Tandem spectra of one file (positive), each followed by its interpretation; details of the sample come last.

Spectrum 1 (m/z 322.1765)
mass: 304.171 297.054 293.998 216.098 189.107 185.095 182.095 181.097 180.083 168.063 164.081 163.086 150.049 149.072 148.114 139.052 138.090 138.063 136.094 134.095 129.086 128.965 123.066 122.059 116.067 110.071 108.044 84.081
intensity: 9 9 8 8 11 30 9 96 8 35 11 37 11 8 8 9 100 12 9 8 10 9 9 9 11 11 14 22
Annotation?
Tentative composition C16H24N3O4+. This scan alone may not settle the call. Estimated probability 0.70. Elutes at 2.2 min.
Peaks: 84.081 C5H10N+; 108.044 C6H6NO+; 110.071 C5H8N3+; 122.059 C7H8NO+; 134.095 C9H12N+; 138.090 C8H12NO+; 163.086 C9H11N2O+; 164.081 C8H10N3O+; 182.095 C13H12N+; 185.095 C13H13O+

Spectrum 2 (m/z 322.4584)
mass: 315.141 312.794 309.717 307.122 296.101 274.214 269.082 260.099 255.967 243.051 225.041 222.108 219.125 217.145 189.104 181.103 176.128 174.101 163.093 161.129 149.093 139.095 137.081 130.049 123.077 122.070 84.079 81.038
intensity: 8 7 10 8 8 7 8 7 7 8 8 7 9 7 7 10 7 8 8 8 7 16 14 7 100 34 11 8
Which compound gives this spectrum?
By mass alone: 122.070 C6H8N3+. Elutes at 2.2 min.

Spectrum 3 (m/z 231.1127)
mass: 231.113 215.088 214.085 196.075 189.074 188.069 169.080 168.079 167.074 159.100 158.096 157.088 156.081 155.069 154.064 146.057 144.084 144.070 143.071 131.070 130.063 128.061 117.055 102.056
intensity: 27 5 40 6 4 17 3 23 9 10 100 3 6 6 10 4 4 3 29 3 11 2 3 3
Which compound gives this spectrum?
[M+H]+ of C13H14N2O2; best candidate, uncertain: Tetrahydroharman-3-carboxylic acid, CC1NC(C(=O)O)Cc2c1[nH]c1ccccc21. This scan alone may not settle the call. Estimated probability 0.68. Elutes at 1.8 min.
Chance of each structure for C13H14N2O2 [M+H]+: Tetrahydroharman-3-carboxylic acid, CC1NC(C(=O)O)Cc2c1[nH]c1ccccc21: 0.68; CC1c2c([nH]c3ccccc23)CNC1C(=O)O: 0.03; none of these: 0.29
Peaks: 154.064 C11H8N+ (loss of C2H7NO2); 158.096 C11H12N+ (loss of C2H3NO2); 168.079 C12H10N+ (loss of CH5NO2); 196.075 C13H10NO+ (loss of H2O + NH3); 214.085 C13H12NO2+ (loss of NH3); 231.113 precursor

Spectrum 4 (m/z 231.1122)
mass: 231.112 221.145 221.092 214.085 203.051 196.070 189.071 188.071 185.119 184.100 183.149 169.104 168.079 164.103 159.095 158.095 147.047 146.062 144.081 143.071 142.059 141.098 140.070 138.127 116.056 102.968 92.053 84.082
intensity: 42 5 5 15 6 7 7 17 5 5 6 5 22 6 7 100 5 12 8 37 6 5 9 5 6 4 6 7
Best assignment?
C13H15N2O2+; most likely C13H14N2O2 as [M+H]+. No structure assigned. Estimated probability 0.81. Elutes at 2.3 min.
Chance of each structure for C13H14N2O2 [M+H]+: Tetrahydroharman-3-carboxylic acid, CC1NC(C(=O)O)Cc2c1[nH]c1ccccc21: 0.23; none of these: 0.77
Peaks: 140.070 C7H10NO2+ (loss of C6H5N); 158.095 C11H12N+ (loss of C2H3NO2); 214.085 C13H12NO2+ (loss of NH3); 231.112 precursor

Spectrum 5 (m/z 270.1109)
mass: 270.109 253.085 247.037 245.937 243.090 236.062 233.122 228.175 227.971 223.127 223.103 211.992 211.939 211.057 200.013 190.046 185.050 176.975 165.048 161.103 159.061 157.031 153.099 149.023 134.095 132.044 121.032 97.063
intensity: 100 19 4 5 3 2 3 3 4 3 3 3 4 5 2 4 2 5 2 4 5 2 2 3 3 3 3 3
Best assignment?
Tentative composition C14H17NNaO3+. This ion alone may not settle the call. Elutes at 2.0 min.

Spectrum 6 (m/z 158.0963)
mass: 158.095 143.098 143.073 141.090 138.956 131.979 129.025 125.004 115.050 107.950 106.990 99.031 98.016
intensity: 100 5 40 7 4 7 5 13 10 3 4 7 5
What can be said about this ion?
The ion is C11H12N+. Possibly formed in the source. Elutes at 1.8 min.

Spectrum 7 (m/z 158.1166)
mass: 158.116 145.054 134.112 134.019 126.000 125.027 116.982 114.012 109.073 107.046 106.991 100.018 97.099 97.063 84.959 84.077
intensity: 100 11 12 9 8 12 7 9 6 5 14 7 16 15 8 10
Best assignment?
Tentative composition C8H16NO2+. This scan alone may not settle the call. Elutes at 2.2 min.

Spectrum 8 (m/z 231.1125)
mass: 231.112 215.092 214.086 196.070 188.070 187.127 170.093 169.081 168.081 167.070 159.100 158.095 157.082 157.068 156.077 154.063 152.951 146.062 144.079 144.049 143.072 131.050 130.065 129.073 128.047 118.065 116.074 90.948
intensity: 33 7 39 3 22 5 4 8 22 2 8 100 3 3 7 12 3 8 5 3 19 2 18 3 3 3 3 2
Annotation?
[M+H]+ of C13H14N2O2, probably Tetrahydroharman-3-carboxylic acid, CC1NC(C(=O)O)Cc2c1[nH]c1ccccc21. Class: Harmala alkaloids. This scan alone may not settle the call. Estimated probability 0.80. Elutes at 1.9 min.
Chance of each structure for C13H14N2O2 [M+H]+: Tetrahydroharman-3-carboxylic acid, CC1NC(C(=O)O)Cc2c1[nH]c1ccccc21: 0.80; none of these: 0.20
Peaks: 130.065 C9H8N+ indolylmethyl (quinolinium); 143.072 C10H9N+•; 158.095 C11H12N+ (loss of C2H3NO2); 188.070 C11H10NO2+ (loss of C2H5N); 214.086 C13H12NO2+ (loss of NH3); 231.112 precursor

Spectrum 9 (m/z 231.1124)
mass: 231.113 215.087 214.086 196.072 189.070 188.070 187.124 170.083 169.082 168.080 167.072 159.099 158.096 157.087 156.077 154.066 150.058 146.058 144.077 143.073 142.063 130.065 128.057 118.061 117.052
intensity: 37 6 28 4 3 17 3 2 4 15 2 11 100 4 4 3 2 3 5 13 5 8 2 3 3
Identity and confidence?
[M+H]+ of C13H14N2O2, probably Tetrahydroharman-3-carboxylic acid, CC1NC(C(=O)O)Cc2c1[nH]c1ccccc21. Estimated probability 0.73. Elutes at 2.3 min.
Chance of each structure for C13H14N2O2 [M+H]+: Tetrahydroharman-3-carboxylic acid, CC1NC(C(=O)O)Cc2c1[nH]c1ccccc21: 0.73; none of these: 0.27
Peaks: 130.065 C9H8N+ indolylmethyl (quinolinium); 142.063 C10H8N+ (loss of C3H7NO2); 143.073 C10H9N+•; 158.096 C11H12N+ (loss of C2H3NO2); 168.080 C12H10N+ (loss of CH5NO2); 188.070 C11H10NO2+ (loss of C2H5N); 214.086 C13H12NO2+ (loss of NH3)

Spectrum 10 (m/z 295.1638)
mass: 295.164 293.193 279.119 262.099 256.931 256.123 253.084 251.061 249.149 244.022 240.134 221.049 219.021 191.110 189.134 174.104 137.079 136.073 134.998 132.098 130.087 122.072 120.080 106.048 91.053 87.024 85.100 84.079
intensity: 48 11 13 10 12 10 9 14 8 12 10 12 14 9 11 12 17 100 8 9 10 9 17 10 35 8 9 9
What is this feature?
[M+H]+ of C15H22N2O4; a weak lead is H-Tyr-Ile-OH, CCC(C)C(NC(=O)C(N)Cc1ccc(O)cc1)C(=O)O or something close to it. Class: Carboxylic acids and derivatives. This scan alone may not settle the call. Estimated probability 0.52. Elutes at 2.0 min.
Peaks: 84.079 C5H10N+; 85.100 C6H13+; 91.053 C7H7+; 120.080 C8H10N+; 240.134 C13H20O4+•; 295.164 precursor

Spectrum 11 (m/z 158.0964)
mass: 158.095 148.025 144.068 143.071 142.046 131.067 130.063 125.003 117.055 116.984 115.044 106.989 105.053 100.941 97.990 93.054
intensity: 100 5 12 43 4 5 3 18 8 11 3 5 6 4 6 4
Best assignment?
Tentative composition C11H12N+. Possibly formed in the source. Elutes at 1.9 min.

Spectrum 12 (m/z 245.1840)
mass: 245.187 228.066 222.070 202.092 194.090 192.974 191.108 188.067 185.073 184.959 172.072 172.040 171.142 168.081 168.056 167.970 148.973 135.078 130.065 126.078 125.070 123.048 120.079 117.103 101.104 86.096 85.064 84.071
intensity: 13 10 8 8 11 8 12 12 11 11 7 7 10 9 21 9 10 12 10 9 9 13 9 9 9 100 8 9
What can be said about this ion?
By mass alone: 86.096 C5H12N+. Elutes at 2.2 min.

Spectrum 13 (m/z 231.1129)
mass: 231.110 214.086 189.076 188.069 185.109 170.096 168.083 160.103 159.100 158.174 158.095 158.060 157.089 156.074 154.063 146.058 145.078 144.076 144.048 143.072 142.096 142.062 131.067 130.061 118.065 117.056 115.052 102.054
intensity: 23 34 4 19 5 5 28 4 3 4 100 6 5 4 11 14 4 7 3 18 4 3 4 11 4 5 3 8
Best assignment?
[M+H]+ of C13H14N2O2, probably Tetrahydroharman-3-carboxylic acid, CC1NC(C(=O)O)Cc2c1[nH]c1ccccc21. Class: Harmala alkaloids. Estimated probability 0.72. Elutes at 2.2 min.
Chance of each structure for C13H14N2O2 [M+H]+: Tetrahydroharman-3-carboxylic acid, CC1NC(C(=O)O)Cc2c1[nH]c1ccccc21: 0.72; none of these: 0.28
Peaks: 102.054 C4H8NO2+; 143.072 C10H9N+•; 146.058 C9H8NO+ (loss of C4H7NO); 158.060 C10H8NO+ (loss of C3H7NO); 158.095 C11H12N+ (loss of C2H3NO2); 170.096 C12H12N+ (loss of CH3NO2); 188.069 C11H10NO2+ (loss of C2H5N); 214.086 C13H12NO2+ (loss of NH3); 231.110 precursor

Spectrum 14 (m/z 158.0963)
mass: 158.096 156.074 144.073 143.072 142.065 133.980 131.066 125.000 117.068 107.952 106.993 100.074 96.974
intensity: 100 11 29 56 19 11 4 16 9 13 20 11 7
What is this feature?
The ion is C11H12N+. Possibly formed in the source. Elutes at 1.8 min.

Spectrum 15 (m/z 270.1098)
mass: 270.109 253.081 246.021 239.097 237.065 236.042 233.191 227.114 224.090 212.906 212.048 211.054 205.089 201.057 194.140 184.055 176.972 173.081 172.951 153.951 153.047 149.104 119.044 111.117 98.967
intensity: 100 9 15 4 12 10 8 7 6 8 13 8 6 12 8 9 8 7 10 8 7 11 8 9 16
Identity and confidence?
Tentative composition C14H17NNaO3+. This ion alone may not settle the call. Elutes at 1.9 min.

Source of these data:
Species: Homo sapiens
MS platform: maXis
Extract: methanol-water (1:1)
Material: feces
Method: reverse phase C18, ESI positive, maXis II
Clinical group: healthy
Study: twin study
